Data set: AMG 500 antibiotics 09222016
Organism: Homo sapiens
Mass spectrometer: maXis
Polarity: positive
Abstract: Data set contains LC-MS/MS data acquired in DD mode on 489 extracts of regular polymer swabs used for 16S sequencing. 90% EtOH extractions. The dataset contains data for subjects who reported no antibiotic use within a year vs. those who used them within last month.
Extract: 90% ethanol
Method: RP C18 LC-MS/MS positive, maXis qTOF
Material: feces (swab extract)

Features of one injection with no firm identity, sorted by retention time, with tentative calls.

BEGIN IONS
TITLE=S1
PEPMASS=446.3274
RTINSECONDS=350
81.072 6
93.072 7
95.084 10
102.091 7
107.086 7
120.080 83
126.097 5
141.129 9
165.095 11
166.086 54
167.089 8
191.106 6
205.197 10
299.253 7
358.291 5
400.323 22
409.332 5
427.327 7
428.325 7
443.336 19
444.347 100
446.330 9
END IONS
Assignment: By mass alone: 166.086 C9H12NO2+, 120.080 C8H10N+, 107.086 C8H11+, 102.091 C5H12NO+. Often a marker: 120.080 (phenylalanine immonium); isomers are possible.

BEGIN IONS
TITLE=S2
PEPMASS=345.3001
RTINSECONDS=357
75.043 10
81.070 47 C6H9+
82.072 7
83.086 35 C6H11+
95.085 100 C7H11+
96.087 9
97.103 37
98.104 8
103.039 36 C4H7O3+
109.100 44 C8H13+
111.117 7 C8H15+
117.054 13 C5H9O3+
123.115 28
137.132 17 C10H17+
165.162 12
221.228 11
222.233 8
239.239 19
240.243 9
250.164 7
257.252 9
313.269 17
END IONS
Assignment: Ion formula C20H41O4+; adduct and structure open. This scan alone may not settle the call.

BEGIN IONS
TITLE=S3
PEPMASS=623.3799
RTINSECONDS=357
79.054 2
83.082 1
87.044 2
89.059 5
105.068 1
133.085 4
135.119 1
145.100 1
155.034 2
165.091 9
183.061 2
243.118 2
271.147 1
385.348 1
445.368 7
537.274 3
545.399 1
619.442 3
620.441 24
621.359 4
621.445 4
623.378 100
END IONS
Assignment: By mass alone: 145.100 C11H13+, 89.059 C4H9O2+, 87.044 C4H7O2+, 79.054 C6H7+. Often a marker: 89.059 (polyethylene glycol unit); isomers are possible.

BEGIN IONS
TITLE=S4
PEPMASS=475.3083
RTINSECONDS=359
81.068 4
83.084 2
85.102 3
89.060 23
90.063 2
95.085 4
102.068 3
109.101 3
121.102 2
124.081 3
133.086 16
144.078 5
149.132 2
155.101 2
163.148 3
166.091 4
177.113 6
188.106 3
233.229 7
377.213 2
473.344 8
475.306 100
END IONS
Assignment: By mass alone: 163.148 C12H19+, 149.132 C11H17+, 133.086 C6H13O3+, 109.101 C8H13+, 89.060 C4H9O2+. Often a marker: 133.086 (polyethylene glycol unit), 89.060 (polyethylene glycol unit); isomers are possible.

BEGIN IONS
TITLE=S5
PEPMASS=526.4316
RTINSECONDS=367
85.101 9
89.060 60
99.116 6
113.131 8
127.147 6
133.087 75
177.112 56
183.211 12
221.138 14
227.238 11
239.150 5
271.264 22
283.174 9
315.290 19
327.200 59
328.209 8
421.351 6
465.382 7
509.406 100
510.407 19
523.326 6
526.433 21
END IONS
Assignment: C27H60NO8+; most likely C27H56O8 as [M+NH4]+. No structure assigned.

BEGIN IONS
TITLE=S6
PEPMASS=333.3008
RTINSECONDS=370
85.101 11 C6H13+
88.073 5
89.059 100
90.066 15
93.053 10 C3H9O3+
93.069 7 C7H9+
97.102 6 C7H13+
105.071 6
107.073 12
110.070 7
113.135 7
123.091 10
123.117 6 C9H15+
133.085 32
151.095 66 C6H15O4+
152.101 6
161.128 6
165.122 7
225.125 8
297.757 8
314.286 8
325.279 7
END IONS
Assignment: C19H41O4+; most likely C19H40O4 as [M+H]+. No structure assigned. Class: Organooxygen compounds.
Chance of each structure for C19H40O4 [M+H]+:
2-[2-(2-tridecoxyethoxy)ethoxy]ethanol, CCCCCCCCCCCCCOCCOCCOCCO 0.39
other 0.61

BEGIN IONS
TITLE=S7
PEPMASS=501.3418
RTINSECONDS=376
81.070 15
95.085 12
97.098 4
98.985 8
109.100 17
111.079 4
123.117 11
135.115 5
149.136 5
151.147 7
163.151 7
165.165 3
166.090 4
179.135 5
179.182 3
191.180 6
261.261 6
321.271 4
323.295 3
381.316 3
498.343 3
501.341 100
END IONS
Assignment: Tentative composition C27H49O8+. This scan alone may not settle the call.

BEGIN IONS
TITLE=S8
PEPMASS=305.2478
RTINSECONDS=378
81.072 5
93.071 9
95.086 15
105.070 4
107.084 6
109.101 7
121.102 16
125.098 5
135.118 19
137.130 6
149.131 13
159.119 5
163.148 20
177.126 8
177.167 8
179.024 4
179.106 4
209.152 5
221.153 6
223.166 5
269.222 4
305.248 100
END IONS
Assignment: Ion formula C20H33O2+; adduct and structure open.

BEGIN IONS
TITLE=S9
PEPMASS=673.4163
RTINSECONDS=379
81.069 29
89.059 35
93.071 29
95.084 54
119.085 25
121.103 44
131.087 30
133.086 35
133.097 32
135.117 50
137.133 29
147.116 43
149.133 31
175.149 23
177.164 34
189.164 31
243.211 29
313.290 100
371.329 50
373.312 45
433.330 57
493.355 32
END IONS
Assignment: Tentative composition C35H61O12+.

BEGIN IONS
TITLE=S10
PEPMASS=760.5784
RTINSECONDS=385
85.101 5 C6H13+
87.044 4 C4H7O2+
89.059 27 C4H9O2+
117.092 3
131.070 3 C6H11O3+
133.086 27 C6H13O3+
177.111 18 C8H17O4+
197.227 3
221.138 8 C10H21O5+
241.253 3
265.166 4 C15H23NO3+•
285.278 9 C18H37O2+
329.305 8 C20H41O3+
339.306 3
399.325 4 C27H43O2+
459.346 4
547.335 5
699.522 4 C36H75O12+
743.550 31 C38H79O13+
744.556 14
745.558 3
760.577 100 C38H82NO13+ (precursor)
END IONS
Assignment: Tentatively CCCCCCCCCCCCCCOCCOCCOCCOCCOCCOCCOCCOCCOCCOCCOCCOCCO or a related isomer (C38H78O13, [M+NH4]+). Class: Organooxygen compounds.
Chance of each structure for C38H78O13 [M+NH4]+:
CCCCCCCCCCCCCCOCCOCCOCCOCCOCCOCCOCCOCCOCCOCCOCCOCCO 0.22
other 0.78

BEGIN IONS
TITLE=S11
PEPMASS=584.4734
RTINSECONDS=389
85.101 13 C6H13+
89.059 63 C4H9O2+
113.132 5 C8H17+
117.091 6 C6H13O2+
127.149 5
133.086 76 C6H13O3+
177.112 51 C8H17O4+
197.227 9 C14H29+
221.138 16 C10H21O5+
241.254 8
265.163 8 C12H25O6+
285.279 25 C18H37O2+
287.275 5
309.190 5 C14H29O7+
329.306 17
371.227 34 C16H35O9+
372.235 5
523.423 5
567.447 100 C30H63O9+
568.450 22
581.367 7
584.474 55 C30H66NO9+ (precursor)
END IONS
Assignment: Tentatively CCCCCCCCCCCCCCOCCOCCOCCOCCOCCOCCOCCOCCO or a related isomer (C30H62O9, [M+NH4]+). Class: Organooxygen compounds.
Chance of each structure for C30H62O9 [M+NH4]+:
CCCCCCCCCCCCCCOCCOCCOCCOCCOCCOCCOCCOCCO 0.51
other 0.49

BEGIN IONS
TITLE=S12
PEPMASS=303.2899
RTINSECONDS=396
81.018 5
81.068 5
85.101 22 C6H13+
89.059 98
90.061 8
95.089 4
107.068 100
113.135 5
124.998 5
133.104 5
139.147 4
143.094 4
149.098 6
149.128 5
174.991 4
175.116 4
185.103 3
199.173 5
208.143 3
266.223 3
282.269 4
285.758 7
END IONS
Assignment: Tentative composition C18H39O3+. This ion alone may not settle the call.

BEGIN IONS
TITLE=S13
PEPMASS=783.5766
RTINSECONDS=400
119.085 4
133.101 4
145.101 4
147.118 4
213.164 4 C16H21+
227.180 4
245.154 4
247.169 4 C16H23O2+
355.263 100 C24H35O2+
356.268 24
357.278 21 C24H37O2+
373.274 10 C24H37O3+
541.352 4
711.535 7
729.548 10
730.553 6
747.557 8
748.558 4
779.551 9
780.464 4
780.552 9
781.437 28
END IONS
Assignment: Tentatively CC(CCC(=O)O)C1CCC2C3C(O)CC4CC(OC(=O)CCC(C)C5CCC6C7C(O)CC8CC(O)CCC8(C)C7CC(O)C56C)CCC4(C)C3CCC12C or a related isomer (C48H78O8, [M+H]+).
Chance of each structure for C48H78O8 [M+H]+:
CC(CCC(=O)O)C1CCC2C3C(O)CC4CC(OC(=O)CCC(C)C5CCC6C7C(O)CC8CC(O)CCC8(C)C7CC(O)C56C)CCC4(C)C3CCC12C 0.42
CC(CCC(=O)OC1CCC2(C)C(C1)CC(O)C1C2CC(O)C2(C)C(C(C)CCC(=O)O)CCC12)C1CCC2C3CCC4CC(O)CCC4(C)C3CC(O)C12C 0.12
CC(CCC(=O)OC1CCC2(C)C(C1)CC(O)C1C2CC(O)C2(C)C(C(C)CCC(=O)O)CCC12)C1CCC2C3C(O)CC4CC(O)CCC4(C)C3CCC12C 0.07
other 0.39

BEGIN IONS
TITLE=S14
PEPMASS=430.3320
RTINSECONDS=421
103.053 2
120.081 80 C8H10N+
121.084 6
149.060 2
166.086 100 C9H12NO2+
167.089 10
265.254 2
430.331 3 C27H44NO3+ (precursor)
END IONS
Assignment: A weak lead: FA 18:1 amide of phenylalanine, C27H43NO3, [M+H]+.

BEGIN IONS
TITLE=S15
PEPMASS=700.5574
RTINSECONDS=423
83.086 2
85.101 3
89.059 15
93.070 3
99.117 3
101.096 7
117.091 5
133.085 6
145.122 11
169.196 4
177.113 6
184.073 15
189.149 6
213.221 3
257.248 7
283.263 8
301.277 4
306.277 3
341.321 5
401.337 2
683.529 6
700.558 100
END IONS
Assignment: Mass differences fit NH3 to 683.529. By mass alone: 145.122 C8H17O2+, 117.091 C6H13O2+, 101.096 C6H13O+, 93.070 C7H9+, 85.101 C6H13+, 83.086 C6H11+.

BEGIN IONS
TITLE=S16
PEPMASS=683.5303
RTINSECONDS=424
85.101 9 C6H13+
87.042 5
89.059 88 C4H9O2+
99.116 8 C7H15+
101.096 25 C6H13O+
113.132 11 C8H17+
117.091 14 C6H13O2+
127.149 8
133.085 26 C6H13O3+
145.122 46 C8H17O2+
169.195 16 C12H25+
177.113 20
189.149 24 C10H21O3+
213.222 13
221.139 7
257.248 15 C16H33O2+
297.278 100 C19H37O2+
298.282 18
301.274 10
667.502 7
681.523 7
681.602 5
END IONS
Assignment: C36H75O11+; most likely C36H74O11 as [M+H]+. No structure assigned.
Chance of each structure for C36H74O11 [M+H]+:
CCCCCCCCCCCCCCCCOCCOCCOCCOCCOCCOCCOCCOCCOCCOCCO 0.50
CCCCCCCCCCCCOCCOCCOCCOCCOCCOCCOCCOCCOCCOCCOCCCC 0.07
other 0.43

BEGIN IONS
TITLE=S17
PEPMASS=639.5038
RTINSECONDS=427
85.102 12 C6H13+
87.044 5 C4H7O2+
89.059 74
97.101 5 C7H13+
99.116 7 C7H15+
101.096 25 C6H13O+
107.071 6 C4H11O3+
117.090 11 C6H13O2+
133.086 29
145.122 33 C8H17O2+
169.195 13 C12H25+
177.113 15
189.149 16
213.221 10 C14H29O+
257.249 14
297.280 55
298.284 7
301.272 7 C18H37O3+
517.348 6
577.372 6
636.417 10
637.393 100
END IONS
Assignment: Tentative composition C34H71O10+.
Chance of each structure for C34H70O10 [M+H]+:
CCCCCCCCCCCCCCCCOCCOCCOCCOCCOCCOCCOCCOCCOCCO 0.39
CCCCCCCCCCCCOCCOCCOCCOCCOCCOCCOCCOCCOCCOCCCC 0.04
other 0.57

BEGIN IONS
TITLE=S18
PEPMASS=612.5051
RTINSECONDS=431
85.102 4 C6H13+
89.059 21
95.086 4
101.060 5 C5H9O2+
101.095 13 C6H13O+
117.091 8 C6H13O2+
133.086 13
135.118 4
145.121 15 C8H17O2+
169.196 4
177.114 9
189.148 9 C10H21O3+
257.248 8
265.165 5
283.264 12
301.272 4
315.307 6
427.296 5
595.479 7
609.396 11
610.402 6
612.505 100 C32H70NO9+ (precursor)
END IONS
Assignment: Tentative composition C32H70NO9+.

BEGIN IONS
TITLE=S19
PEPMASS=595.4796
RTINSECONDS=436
81.070 14 C6H9+
85.101 13 C6H13+
89.059 72
95.085 17 C7H11+
97.101 9 C7H13+
121.101 9 C9H13+
133.086 59
177.112 26
279.233 30
283.264 100
284.267 14
297.279 13
311.292 9
313.310 11 C20H41O2+
371.226 13 C16H35O9+
403.352 8
557.457 20
558.460 9
559.468 9
575.469 20
576.473 9
577.479 15
END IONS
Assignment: Tentative composition C32H67O9+. This spectrum alone may not be enough to confirm it.

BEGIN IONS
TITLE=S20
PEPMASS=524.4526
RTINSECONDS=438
85.099 17
89.059 77
99.117 13 C7H15+
101.096 31 C6H13O+
113.134 9
117.091 12 C6H13O2+
133.085 53
145.122 46 C8H17O2+
169.196 9
177.111 31
189.148 23 C10H21O3+
213.224 10
257.248 29 C16H33O2+
283.174 24 C12H27O7+
283.263 31 C18H35O2+
301.273 13
313.312 8
339.239 25
451.362 16 C24H51O7+
507.427 58
508.430 15
524.452 100 C28H62NO7+ (precursor)
END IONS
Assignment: Tentatively CCCCCCCCCCCCOCCOCCOCCOCCOCCOCCOCCCC or a related isomer (C28H58O7, [M+NH4]+). Class: Organooxygen compounds.
Chance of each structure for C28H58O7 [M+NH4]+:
CCCCCCCCCCCCOCCOCCOCCOCCOCCOCCOCCCC 0.42
other 0.58

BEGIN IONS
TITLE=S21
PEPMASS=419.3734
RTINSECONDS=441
85.104 12
89.060 100
97.104 20
99.113 6
107.070 11 C4H11O3+
111.118 10
127.148 10 C9H19+
131.088 9
133.087 84
136.125 6
147.085 7
155.010 9
163.147 7
177.114 25
179.179 6 C13H23+
195.122 46 C8H19O5+
269.284 6 C18H37O+
278.286 8
303.182 6
322.144 6
401.343 11
402.352 9
END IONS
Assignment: Tentative composition C24H51O5+. This spectrum alone may not be enough to confirm it.
Chance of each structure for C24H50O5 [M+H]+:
2-[2-[2-(2-hexadecoxyethoxy)ethoxy]ethoxy]ethanol, CCCCCCCCCCCCCCCCOCCOCCOCCOCCO 0.41
other 0.59

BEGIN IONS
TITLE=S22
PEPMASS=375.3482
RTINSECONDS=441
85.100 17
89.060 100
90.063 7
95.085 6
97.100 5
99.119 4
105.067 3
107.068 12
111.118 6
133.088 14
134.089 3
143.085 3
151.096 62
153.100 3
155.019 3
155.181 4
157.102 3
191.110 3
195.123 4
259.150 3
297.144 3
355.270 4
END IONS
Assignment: By mass alone: 151.096 C6H15O4+, 89.060 C4H9O2+. Often a marker: 89.060 (polyethylene glycol unit); isomers are possible.
